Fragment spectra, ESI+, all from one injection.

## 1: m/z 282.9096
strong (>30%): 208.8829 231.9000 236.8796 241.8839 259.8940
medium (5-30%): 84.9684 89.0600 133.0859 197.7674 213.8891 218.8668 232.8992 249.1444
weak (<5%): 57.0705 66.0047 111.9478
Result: Likely inorganic or metal-containing ion. Estimated probability 0.80. Elutes at 183 s.

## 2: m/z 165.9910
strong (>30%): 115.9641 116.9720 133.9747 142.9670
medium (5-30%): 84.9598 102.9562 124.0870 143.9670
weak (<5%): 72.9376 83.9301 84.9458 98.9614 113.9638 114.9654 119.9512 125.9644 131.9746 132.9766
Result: Likely inorganic or metal-containing ion. Estimated probability 0.80. Elutes at 134 s.

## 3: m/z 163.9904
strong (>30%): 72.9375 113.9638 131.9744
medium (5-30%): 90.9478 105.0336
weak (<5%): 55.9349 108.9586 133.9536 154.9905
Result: Likely inorganic or metal-containing ion. Estimated probability 0.80. Elutes at 180 s.

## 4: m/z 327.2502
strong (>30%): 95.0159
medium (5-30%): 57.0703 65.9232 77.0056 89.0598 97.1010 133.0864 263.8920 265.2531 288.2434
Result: No confident match or formula. Elutes at 159 s.

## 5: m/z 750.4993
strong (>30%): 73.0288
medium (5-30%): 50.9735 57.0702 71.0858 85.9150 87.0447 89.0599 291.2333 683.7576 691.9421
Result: Ion C38H72NO13+, likely [M+NH4]+ of C38H68O13; structure open. Class: Phenol ethers. Estimated probability 0.82. Elutes at 160 s.
Peak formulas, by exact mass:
291.2333 C19H31O2+
89.0599 C4H9O2+
87.0447 C4H7O2+
73.0288 C3H5O2+
71.0858 C5H11+
57.0702 C4H9+
Structure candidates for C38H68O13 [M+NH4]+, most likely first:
CCCCCCCCCc1ccc(OCCOCCOCCOCCOCCOCCOCCOCCOCCOCCOCCC(=O)O)cc1: 0.13
CCCCCCCCCc1ccc(OCCOCCOCCOCCOCCOCCOCCOCCOCCOCCOCC(=O)OC)cc1: 0.10
CCCCCCCCCc1ccc(OCCOCCOCCOCCOCCOCCOCCOCCOCCOCCOCCOC=O)cc1 (in silico): 0.10
something else: 0.67

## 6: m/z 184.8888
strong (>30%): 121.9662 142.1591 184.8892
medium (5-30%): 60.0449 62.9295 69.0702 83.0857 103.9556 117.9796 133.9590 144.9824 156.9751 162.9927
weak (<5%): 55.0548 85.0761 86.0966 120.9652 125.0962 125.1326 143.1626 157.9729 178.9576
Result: Unassigned. Elutes at 348 s.

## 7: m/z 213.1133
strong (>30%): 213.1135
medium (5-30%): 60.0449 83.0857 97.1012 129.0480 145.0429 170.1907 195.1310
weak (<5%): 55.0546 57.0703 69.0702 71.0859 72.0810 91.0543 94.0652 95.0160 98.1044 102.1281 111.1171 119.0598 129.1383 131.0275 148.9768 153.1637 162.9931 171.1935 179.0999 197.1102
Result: The ion is C12H13N4+. This ion alone may not settle the call. Elutes at 350 s.

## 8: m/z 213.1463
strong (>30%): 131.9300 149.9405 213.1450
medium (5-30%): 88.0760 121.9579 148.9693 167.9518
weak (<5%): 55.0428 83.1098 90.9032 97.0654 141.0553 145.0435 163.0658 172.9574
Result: Likely inorganic or metal-containing ion. Estimated probability 0.80. Elutes at 135 s.

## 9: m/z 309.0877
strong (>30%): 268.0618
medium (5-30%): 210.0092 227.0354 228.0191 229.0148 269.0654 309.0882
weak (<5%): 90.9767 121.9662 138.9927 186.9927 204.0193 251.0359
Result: Ranked ion formulas (unconfirmed): C12H18N2NaO4S+, score 0.09. Elutes at 351 s.

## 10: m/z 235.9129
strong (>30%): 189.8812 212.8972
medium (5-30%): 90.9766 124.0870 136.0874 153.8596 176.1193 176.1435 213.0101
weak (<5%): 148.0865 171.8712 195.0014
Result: Likely inorganic or metal-containing ion. Estimated probability 0.80. Elutes at 349 s.

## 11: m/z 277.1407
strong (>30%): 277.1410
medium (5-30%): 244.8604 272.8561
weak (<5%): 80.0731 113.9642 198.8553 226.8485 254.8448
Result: The ion is C14H22NaO4+. This ion alone may not settle the call. Elutes at 138 s.

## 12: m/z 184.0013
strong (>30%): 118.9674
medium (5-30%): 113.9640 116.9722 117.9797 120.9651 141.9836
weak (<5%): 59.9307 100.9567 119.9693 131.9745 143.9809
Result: Likely inorganic or metal-containing ion. Estimated probability 0.80. Elutes at 261 s.

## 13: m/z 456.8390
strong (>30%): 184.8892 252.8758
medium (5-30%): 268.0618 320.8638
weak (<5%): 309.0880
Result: Likely inorganic or metal-containing ion. Estimated probability 0.65. Elutes at 350 s.

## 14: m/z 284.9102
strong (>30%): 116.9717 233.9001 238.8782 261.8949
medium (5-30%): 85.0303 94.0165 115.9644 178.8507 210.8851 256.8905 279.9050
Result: Likely inorganic or metal-containing ion. Estimated probability 0.80. Elutes at 334 s.

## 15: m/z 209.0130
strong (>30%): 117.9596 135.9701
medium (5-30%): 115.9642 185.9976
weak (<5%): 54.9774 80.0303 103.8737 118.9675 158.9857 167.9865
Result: Likely inorganic or metal-containing ion. Estimated probability 0.80. Elutes at 178 s.

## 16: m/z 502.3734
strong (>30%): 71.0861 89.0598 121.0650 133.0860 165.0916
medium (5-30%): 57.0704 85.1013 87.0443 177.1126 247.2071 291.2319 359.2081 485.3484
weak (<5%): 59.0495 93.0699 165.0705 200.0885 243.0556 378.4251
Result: Tentatively CCCCCCCCCc1ccc(OCCOCCOCCOCCOCCOCCO)cc1 or a related isomer (C27H48O7, [M+NH4]+). Class: Benzene and substituted derivatives. Estimated probability 0.51. Elutes at 158 s.
Peak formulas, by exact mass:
485.3484 C27H49O7+ loss of NH3
359.2081 C18H31O7+ loss of C9H21N
247.2071 C17H27O+
165.0916 C10H13O2+
165.0705 C13H9+
121.0650 C8H9O+
93.0699 C7H9+
87.0443 C4H7O2+
85.1013 C6H13+
71.0861 C5H11+
57.0704 C4H9+
Structure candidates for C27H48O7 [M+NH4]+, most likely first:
CCCCCCC(C)(C)c1ccc(OCCOCCOCCOCCOCCOCCO)cc1: 0.21
CCCCCCCCCc1ccc(OCCOCCOCCOCCOCCOCCO)cc1: 0.14
something else: 0.65

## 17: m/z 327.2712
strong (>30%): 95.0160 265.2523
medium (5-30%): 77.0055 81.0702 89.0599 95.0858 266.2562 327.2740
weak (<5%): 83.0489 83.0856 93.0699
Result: No annotation. Elutes at 155 s.

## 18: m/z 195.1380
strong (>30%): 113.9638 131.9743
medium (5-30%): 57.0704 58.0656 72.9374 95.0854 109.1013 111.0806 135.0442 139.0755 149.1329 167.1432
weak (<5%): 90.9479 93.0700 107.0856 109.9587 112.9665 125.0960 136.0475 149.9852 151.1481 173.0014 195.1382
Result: Tentative composition C12H19O2+. Some main peaks are unassigned, so the spectrum may be mixed. Elutes at 139 s.

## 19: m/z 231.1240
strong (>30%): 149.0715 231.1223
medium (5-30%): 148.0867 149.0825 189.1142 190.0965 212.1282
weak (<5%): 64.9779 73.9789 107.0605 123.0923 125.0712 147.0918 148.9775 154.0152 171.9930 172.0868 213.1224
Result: Losses from the precursor: C2H2O to 189.1142. Elutes at 347 s.

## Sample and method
Instrument: Q Exactive
Sample: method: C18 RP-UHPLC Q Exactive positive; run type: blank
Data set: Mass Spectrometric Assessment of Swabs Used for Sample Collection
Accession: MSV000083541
